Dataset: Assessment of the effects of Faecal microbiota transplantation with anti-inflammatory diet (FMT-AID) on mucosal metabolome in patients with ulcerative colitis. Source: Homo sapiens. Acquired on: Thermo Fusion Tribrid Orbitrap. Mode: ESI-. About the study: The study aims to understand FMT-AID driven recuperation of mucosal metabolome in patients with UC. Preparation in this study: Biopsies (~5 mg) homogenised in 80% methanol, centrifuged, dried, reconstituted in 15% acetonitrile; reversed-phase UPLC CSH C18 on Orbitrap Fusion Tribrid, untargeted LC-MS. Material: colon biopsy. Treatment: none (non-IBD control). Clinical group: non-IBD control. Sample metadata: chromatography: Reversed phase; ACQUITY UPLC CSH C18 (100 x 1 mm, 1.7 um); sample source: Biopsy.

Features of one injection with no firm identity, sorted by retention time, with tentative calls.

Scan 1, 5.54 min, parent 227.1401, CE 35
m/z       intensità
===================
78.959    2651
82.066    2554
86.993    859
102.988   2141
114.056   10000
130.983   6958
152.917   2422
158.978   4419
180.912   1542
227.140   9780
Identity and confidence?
[M-H]- of C11H20N2O3; a weak lead is Leucylproline, CC(C)CC(N)C(=O)N1CCCC1C(=O)O or something close to it.

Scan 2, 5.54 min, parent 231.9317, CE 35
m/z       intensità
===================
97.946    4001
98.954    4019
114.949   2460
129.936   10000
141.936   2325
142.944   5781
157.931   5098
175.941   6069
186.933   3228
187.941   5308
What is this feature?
Reads as inorganic or metal-containing ion.

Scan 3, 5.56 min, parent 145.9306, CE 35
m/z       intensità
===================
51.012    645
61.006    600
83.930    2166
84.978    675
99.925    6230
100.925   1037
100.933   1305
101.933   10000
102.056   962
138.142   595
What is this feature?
Reads as inorganic or metal-containing ion.

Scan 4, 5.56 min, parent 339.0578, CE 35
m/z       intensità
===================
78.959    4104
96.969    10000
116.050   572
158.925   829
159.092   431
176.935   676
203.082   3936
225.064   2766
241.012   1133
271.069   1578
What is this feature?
Reads as inorganic or metal-containing ion. This scan alone may not settle the call. The spectrum may be mixed.

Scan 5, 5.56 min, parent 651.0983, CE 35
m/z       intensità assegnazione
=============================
78.959    7729      O3P-
96.969    7744      H2O4P-
134.047   9985      C5H4N5-
158.925   955
174.979   898       C5H4O5P-
211.001   6060
322.044   2111
328.044   938
540.053   986
651.096   10000     C19H25N8O14P2- (precursor)
Best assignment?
Ion C19H25N8O14P2-, likely [M-H]- of C19H26N8O14P2; structure open. Likely class: Pyrimidine nucleotides.
Ranked candidates for C19H26N8O14P2 [M-H]-: Nc1ccn(C2OC(COP(=O)(O)OC3C(CO)OC(n4cnc5c(N)ncnc54)C3O)C(OP(=O)(O)O)C2O)c(=O)n1 (0.17) | Nc1ccn(C2OC(COP(=O)(O)OC3C(COP(=O)(O)O)OC(n4cnc5c(N)ncnc54)C3O)C(O)C2O)c(=O)n1 (0.06) | Nc1ccn(C2OC(CO)C(OP(=O)(O)OCC3OC(n4cnc5c(N)ncnc54)C(O)C3OP(=O)(O)O)C2O)c(=O)n1 (in silico) (0.05) | Nc1ccn(C2OC(COP(=O)(O)OC3C(CO)OC(n4cnc5c(N)ncnc54)C3OP(=O)(O)O)C(O)C2O)c(=O)n1 (0.04) | none of these (0.68)

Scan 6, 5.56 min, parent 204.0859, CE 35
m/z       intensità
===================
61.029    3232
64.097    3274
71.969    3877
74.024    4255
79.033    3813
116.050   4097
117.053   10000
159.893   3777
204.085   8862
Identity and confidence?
Tentative composition C11H11N2O2-. The selected precursor is its M+1 isotope peak.

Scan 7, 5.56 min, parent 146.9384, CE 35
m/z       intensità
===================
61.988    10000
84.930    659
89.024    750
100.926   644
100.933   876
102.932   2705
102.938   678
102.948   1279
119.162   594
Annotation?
Unknown. The spectrum may be mixed.

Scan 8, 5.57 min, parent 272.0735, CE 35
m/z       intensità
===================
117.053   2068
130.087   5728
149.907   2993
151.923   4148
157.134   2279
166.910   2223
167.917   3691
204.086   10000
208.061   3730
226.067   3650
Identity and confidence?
Neutral losses: CH2O2 to 226.067.
